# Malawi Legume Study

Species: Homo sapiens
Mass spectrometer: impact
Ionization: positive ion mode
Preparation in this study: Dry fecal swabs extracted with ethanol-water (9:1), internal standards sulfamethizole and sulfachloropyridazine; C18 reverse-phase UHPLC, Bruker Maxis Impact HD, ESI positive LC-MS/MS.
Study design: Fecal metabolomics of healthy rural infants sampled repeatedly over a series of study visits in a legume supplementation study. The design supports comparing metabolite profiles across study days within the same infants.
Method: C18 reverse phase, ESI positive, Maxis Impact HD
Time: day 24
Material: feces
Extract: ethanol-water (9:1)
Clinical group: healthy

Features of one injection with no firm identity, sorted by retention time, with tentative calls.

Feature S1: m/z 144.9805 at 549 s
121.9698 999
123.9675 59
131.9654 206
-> Likely inorganic or metal-containing ion.

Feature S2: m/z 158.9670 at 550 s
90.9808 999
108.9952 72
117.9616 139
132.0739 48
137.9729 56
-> Likely inorganic or metal-containing ion.

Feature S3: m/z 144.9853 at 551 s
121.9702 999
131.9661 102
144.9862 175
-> Ion formula probably C5H2N2NaS+. Some main peaks are unassigned, so the spectrum may be mixed.

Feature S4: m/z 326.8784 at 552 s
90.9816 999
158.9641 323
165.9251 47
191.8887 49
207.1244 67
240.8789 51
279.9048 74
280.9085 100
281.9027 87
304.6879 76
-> Likely inorganic or metal-containing ion.

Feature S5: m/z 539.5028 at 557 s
81.0778 47
111.1186 83
121.1042 101
171.1363 45
200.9506 54
247.2443 145
265.2522 292 C18H33O+
283.2646 68 C18H35O2+
311.2945 999 C20H39O2+
312.2982 114
-> The ion is C34H67O4+. A better scan would help confirm this.

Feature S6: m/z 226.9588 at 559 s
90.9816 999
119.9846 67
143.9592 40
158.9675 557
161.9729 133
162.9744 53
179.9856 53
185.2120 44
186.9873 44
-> Likely inorganic or metal-containing ion.

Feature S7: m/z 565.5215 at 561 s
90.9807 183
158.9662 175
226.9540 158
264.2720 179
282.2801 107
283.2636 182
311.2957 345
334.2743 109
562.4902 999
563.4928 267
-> Ion formula probably C36H69O4+.

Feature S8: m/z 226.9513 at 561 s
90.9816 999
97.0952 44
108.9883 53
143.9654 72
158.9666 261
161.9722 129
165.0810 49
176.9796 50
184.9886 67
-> Likely inorganic or metal-containing ion.
